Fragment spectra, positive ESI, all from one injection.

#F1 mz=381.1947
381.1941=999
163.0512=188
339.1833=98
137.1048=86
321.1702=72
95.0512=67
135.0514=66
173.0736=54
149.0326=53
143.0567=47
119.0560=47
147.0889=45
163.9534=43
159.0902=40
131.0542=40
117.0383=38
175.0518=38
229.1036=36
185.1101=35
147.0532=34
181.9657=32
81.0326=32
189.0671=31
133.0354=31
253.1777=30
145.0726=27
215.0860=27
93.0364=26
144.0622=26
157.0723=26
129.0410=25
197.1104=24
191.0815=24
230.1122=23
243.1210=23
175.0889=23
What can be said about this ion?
Precursor loses C2H2O to 339.1833. Retention time: 366 s.

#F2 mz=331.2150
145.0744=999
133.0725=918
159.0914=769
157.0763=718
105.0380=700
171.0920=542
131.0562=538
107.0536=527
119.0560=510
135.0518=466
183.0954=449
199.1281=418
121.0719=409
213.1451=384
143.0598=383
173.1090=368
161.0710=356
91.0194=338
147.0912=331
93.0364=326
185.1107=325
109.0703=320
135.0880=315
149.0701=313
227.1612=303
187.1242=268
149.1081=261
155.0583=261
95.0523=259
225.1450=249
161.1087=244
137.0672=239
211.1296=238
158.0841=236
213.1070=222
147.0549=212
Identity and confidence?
Small ions: 171.0920 C11H11N2+, 157.0763 C10H9N2+, 143.0598 C9H7N2+. Retention time: 366 s.

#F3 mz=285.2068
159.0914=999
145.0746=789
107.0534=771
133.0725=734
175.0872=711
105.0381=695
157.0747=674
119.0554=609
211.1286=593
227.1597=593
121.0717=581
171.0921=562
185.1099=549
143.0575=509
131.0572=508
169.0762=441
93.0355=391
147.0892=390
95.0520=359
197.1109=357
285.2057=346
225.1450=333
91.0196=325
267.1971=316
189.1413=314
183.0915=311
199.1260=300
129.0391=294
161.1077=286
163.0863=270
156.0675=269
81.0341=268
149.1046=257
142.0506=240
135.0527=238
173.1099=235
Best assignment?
Small ions: 171.0921 C11H11N2+, 161.1077 C10H13N2+, 81.0341 C5H5O+. Retention time: 369 s.

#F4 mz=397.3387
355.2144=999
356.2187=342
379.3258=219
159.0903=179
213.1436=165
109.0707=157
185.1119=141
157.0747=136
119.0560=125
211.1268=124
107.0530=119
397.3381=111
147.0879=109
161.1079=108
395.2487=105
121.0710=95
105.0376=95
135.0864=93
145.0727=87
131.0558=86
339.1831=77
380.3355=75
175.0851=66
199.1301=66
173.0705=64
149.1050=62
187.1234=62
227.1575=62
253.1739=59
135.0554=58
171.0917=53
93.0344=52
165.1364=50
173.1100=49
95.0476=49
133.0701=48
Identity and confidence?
Small ions: 171.0917 C11H11N2+, 161.1079 C10H13N2+. Retention time: 374 s.

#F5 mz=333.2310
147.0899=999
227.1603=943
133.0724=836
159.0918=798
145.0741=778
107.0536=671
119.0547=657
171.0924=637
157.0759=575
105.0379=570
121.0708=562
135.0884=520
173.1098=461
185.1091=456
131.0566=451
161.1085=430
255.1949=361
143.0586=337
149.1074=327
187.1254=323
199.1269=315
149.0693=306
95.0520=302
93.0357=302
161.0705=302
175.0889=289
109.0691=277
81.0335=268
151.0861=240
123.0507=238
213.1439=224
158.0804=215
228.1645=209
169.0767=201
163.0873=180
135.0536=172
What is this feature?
Small ions: 157.0759 C10H9N2+, 149.1074 C9H13N2+, 81.0335 C5H5O+. Retention time: 376 s.

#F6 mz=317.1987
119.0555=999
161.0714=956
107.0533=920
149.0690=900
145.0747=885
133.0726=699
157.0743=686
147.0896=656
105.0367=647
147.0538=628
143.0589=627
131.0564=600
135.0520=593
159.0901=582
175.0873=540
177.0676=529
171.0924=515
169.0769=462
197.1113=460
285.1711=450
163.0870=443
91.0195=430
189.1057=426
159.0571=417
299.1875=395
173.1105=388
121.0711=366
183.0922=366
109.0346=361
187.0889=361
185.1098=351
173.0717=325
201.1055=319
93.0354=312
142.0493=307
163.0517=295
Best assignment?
Precursor loses H2O to 299.1875, CH4O to 285.1711. Retention time: 378 s.

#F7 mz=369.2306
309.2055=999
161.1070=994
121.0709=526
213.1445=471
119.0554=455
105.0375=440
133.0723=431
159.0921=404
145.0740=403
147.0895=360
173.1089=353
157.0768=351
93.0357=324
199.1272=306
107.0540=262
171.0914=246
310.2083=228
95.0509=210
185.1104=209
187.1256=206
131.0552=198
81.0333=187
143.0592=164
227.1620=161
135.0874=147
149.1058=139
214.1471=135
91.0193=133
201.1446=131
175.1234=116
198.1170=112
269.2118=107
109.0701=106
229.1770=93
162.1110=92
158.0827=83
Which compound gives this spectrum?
Small ions: 171.0914 C11H11N2+, 161.1070 C10H13N2+, 81.0333 C5H5O+. Retention time: 379 s.

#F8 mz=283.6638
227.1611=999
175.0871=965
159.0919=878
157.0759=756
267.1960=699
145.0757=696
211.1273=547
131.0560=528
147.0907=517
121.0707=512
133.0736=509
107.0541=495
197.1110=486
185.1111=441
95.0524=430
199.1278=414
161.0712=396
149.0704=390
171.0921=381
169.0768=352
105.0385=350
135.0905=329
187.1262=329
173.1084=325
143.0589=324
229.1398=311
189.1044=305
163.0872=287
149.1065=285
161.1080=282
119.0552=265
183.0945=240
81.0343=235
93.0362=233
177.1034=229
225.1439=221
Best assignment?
Not annotated. Retention time: 382 s.

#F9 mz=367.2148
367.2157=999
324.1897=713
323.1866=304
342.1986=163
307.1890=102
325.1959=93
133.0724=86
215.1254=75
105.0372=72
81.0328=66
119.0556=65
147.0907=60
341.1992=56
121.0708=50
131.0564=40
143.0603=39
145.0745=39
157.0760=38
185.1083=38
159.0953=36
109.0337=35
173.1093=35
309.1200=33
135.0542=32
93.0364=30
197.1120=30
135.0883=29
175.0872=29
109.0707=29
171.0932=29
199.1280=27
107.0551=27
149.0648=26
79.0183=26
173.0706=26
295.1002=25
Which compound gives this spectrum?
Small ions: 157.0760 C10H9N2+, 143.0603 C9H7N2+. Retention time: 387 s.

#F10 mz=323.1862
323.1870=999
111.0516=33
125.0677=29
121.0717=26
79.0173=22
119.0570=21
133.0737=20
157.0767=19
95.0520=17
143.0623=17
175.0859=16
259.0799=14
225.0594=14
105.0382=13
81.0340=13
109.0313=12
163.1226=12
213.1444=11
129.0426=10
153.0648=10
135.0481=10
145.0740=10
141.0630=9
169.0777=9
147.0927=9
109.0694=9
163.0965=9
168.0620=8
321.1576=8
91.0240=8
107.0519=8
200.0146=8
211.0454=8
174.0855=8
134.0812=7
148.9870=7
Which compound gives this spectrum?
Small ions: 163.1226 C10H15N2+, 163.0965 C7H15O4+, 134.0812 C5H12NO3+, 81.0340 C5H5O+, 79.0173 C5H3O+. Retention time: 388 s.

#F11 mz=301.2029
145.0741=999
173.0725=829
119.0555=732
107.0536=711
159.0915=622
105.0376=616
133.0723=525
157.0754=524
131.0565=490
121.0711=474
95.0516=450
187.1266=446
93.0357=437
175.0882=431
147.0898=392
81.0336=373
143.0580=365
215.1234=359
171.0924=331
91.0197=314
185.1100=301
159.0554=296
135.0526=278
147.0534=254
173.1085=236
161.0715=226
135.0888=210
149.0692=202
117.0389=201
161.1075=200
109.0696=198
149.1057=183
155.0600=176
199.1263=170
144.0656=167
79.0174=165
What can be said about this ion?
Small ions: 161.1075 C10H13N2+, 157.0754 C10H9N2+, 81.0336 C5H5O+, 79.0174 C5H3O+. Retention time: 391 s.

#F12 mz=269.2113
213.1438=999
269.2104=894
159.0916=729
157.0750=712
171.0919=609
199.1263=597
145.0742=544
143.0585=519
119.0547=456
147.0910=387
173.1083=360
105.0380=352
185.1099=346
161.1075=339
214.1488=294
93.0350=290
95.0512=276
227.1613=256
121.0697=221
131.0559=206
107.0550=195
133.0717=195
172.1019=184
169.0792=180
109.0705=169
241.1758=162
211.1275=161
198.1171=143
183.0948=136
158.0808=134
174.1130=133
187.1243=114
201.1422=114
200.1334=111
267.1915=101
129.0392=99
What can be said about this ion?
No confident match or formula. Retention time: 391 s.

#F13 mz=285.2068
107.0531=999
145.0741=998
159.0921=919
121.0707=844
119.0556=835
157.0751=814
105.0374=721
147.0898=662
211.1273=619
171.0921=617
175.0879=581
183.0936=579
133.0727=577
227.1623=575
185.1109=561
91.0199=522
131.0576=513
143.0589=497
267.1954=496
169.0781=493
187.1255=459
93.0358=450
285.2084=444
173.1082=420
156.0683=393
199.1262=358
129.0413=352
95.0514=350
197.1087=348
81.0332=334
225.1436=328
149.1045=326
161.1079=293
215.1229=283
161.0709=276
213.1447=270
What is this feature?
Precursor loses H2O to 267.1954. Small ions: 171.0921 C11H11N2+, 161.1079 C10H13N2+, 81.0332 C5H5O+. Retention time: 393 s.

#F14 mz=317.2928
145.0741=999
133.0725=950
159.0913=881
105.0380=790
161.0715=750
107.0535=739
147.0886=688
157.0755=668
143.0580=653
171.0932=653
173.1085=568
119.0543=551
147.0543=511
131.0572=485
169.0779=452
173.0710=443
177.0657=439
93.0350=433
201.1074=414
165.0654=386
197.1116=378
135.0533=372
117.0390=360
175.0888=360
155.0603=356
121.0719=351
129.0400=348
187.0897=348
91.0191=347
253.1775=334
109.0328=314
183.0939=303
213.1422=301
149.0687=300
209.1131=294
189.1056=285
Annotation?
Not annotated. Retention time: 400 s.

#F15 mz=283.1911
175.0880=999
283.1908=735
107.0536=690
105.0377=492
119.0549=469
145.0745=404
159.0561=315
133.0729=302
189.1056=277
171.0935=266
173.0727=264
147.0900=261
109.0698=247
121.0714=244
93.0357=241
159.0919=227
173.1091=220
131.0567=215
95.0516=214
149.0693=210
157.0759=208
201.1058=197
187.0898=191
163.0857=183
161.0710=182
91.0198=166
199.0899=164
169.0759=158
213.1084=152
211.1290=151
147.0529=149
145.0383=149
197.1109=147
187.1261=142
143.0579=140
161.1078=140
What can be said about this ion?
Small ions: 161.1078 C10H13N2+, 157.0759 C10H9N2+. Retention time: 403 s.

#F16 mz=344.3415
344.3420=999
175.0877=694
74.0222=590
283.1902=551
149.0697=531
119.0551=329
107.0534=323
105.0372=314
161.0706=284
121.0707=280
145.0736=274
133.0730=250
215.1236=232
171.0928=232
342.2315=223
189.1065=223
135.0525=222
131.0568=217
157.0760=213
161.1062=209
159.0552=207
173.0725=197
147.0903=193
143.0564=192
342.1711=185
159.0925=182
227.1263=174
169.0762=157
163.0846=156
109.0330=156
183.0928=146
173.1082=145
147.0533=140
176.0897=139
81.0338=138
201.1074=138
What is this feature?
Small ions: 81.0338 C5H5O+. Retention time: 406 s.

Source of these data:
Organism: Sarcophyton glaucum
MS platform: maXis
Latitude and longitude as deposited: 7.70 N, 134.56 E
Method: C18 reverse phase, ESI positive, maXis
Material: soft coral tissue, dried
Genotype: clade D
Extract: dichloromethane-methanol (1:1)
Study: Sarcophyton coral samples from Palau
Keywords: coral
MassIVE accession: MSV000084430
